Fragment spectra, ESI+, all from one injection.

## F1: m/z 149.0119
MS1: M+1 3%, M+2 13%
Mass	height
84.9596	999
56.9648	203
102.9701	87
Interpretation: Probably not a sample metabolite as such: calcium adduct ion, CaC3H9O4+. Elutes at 364 s. Collision energy 60.

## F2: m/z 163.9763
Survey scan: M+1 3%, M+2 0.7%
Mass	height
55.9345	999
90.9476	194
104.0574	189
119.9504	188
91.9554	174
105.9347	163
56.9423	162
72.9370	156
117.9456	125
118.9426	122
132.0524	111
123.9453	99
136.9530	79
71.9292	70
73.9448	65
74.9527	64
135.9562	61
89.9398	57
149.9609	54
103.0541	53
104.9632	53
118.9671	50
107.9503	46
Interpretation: Reads as inorganic or metal-containing ion. Elutes at 362 s. Collision energy 60.

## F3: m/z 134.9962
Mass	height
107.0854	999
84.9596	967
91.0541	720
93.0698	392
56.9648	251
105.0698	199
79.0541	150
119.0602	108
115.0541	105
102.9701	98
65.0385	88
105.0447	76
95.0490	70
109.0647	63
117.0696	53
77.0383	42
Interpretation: Reads as inorganic or metal-containing ion. This scan alone may not settle the call. The spectrum may be mixed. Elutes at 358 s. Collision energy 60.

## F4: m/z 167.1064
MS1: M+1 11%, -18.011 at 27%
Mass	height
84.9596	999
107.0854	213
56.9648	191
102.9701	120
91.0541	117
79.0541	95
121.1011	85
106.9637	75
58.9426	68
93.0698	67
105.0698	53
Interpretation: C10H15O2+; most likely C10H14O2 as [M+H]+. No structure assigned. Some main peaks are unassigned, so the spectrum may be mixed. Elutes at 366 s. Collision energy 60.

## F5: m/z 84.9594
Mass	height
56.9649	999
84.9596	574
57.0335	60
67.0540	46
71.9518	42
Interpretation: Reads as inorganic or metal-containing ion. Elutes at 366 s. Collision energy 60.

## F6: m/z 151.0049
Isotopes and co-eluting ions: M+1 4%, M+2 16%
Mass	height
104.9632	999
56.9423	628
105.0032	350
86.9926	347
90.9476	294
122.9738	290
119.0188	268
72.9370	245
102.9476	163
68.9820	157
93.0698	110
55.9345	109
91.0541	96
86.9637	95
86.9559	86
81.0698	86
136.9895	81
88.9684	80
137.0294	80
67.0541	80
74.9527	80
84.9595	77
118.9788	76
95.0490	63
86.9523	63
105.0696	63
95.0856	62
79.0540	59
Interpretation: Reads as inorganic or metal-containing ion. Elutes at 364 s. Collision energy 60.

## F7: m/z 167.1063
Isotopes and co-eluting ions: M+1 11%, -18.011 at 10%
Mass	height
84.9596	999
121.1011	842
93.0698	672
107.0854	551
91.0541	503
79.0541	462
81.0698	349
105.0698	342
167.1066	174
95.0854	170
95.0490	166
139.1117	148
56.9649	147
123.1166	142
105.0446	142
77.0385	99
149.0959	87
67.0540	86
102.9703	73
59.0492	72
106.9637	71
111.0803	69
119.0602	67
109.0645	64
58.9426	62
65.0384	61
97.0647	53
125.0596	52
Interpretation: C10H15O2+; most likely C10H14O2 as [M+H]+. No structure assigned. Elutes at 374 s. Collision energy 60.
Peak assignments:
  59.0492 C3H7O+
  65.0384 C5H5+
  67.0540 C5H7+
  77.0385 C6H5+ loss of C4H10O2
  79.0541 C6H7+ loss of C4H8O2
  81.0698 C6H9+ loss of C4H6O2
  91.0541 C7H7+ loss of C3H8O2
  93.0698 C7H9+ loss of C3H6O2
  95.0490 C6H7O+ loss of C4H8O
  95.0854 C7H11+ loss of C3H4O2
  97.0647 C6H9O+ loss of C4H6O
  105.0698 C8H9+ loss of C2H6O2
  107.0854 C8H11+ loss of C2H4O2
  109.0645 C7H9O+ loss of C3H6O
  111.0803 C7H11O+ loss of C3H4O
  121.1011 C9H13+ loss of CH2O2
  123.1166 C9H15+ loss of CO2
  125.0596 C7H9O2+ loss of C3H6
  139.1117 C9H15O+ loss of CO
  149.0959 C10H13O+ loss of H2O
  167.1066 precursor

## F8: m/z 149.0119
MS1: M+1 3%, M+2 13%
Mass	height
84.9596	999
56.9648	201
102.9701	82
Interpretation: Probably not a sample metabolite as such: calcium adduct ion, CaC3H9O4+. Elutes at 373 s. Collision energy 60.

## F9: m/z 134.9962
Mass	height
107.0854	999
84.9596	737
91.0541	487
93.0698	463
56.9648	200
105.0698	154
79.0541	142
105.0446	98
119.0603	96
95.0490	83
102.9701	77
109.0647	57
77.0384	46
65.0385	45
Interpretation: Probably not a sample metabolite as such: calcium adduct ion, CaC2H7O4+. This scan alone may not settle the call. The spectrum may be mixed. Elutes at 367 s. Collision energy 60.

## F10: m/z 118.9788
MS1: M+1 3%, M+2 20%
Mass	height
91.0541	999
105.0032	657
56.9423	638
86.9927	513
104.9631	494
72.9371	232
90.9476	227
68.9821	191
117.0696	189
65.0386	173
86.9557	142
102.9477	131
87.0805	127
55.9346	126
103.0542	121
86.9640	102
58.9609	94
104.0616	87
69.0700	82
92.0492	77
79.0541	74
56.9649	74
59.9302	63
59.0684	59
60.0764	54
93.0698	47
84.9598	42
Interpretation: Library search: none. Formula: undetermined. Neutral losses: C2H4 to 90.9476, C2H6O to 72.9371. Elutes at 374 s. Collision energy 60.

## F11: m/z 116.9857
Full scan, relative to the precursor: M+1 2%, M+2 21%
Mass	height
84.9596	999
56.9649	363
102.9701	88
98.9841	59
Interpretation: Reads as inorganic or metal-containing ion. Elutes at 372 s. Collision energy 60.

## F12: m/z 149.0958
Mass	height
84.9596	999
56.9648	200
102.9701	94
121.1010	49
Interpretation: Best ion formula, uncertain: C10H13O+. Some main peaks are unassigned, so the spectrum may be mixed. The spectrum may be mixed. Elutes at 358 s. Collision energy 60.

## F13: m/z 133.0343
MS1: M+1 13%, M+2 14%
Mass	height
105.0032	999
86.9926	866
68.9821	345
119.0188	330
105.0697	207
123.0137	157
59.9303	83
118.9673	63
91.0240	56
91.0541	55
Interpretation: Probably not a sample metabolite as such: magnesium adduct ion, MgC3H9O4+. Elutes at 373 s. Collision energy 60.

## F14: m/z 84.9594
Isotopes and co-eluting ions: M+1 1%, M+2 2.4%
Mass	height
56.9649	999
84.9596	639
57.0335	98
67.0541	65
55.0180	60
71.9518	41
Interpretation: Reads as inorganic or metal-containing ion. Elutes at 357 s. Collision energy 60.

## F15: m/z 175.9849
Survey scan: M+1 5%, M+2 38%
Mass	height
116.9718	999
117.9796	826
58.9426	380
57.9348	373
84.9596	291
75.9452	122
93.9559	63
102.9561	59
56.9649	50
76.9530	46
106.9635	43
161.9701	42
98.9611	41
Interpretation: Reads as inorganic or metal-containing ion. Elutes at 363 s. Collision energy 60.

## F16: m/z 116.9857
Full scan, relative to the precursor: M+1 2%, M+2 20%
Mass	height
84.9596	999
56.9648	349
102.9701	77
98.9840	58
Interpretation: Reads as inorganic or metal-containing ion. Elutes at 364 s. Collision energy 60.

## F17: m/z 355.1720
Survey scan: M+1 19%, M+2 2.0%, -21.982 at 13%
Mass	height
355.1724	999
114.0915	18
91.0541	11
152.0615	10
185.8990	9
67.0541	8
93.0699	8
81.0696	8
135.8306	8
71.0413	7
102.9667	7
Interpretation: The ion is C16H28NaO7+. This ion alone may not settle the call. Elutes at 366 s. Collision energy 60.

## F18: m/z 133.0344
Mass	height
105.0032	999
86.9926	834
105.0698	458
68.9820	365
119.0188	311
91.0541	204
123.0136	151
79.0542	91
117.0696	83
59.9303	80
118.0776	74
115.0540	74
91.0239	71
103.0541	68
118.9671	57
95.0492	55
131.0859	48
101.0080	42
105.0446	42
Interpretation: Probably not a sample metabolite as such: magnesium adduct ion, MgC3H9O4+. The spectrum may be mixed. Elutes at 361 s. Collision energy 60.

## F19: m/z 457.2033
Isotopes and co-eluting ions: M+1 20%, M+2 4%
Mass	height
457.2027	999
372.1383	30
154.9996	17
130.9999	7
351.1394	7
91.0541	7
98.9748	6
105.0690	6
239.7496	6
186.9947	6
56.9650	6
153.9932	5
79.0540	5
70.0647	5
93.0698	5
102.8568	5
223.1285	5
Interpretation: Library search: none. Formula: undetermined. Small ions: 93.0698 C7H9+, 91.0541 C7H7+, 79.0540 C6H7+, 70.0647 C4H8N+. Often a marker: 91.0541 (benzyl or tropylium), 70.0647 (proline immonium); isomers are possible. Elutes at 369 s. Collision energy 60.

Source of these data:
Instrument: Thermo Q Exactive Orbitrap
Sample metadata: method: positive mode; run type: pooled QC; material: Plant; chromatography: Reversed phase; ACQUITY UPLC BEH C18 (100 x 2.1mm,1.7um)
Title: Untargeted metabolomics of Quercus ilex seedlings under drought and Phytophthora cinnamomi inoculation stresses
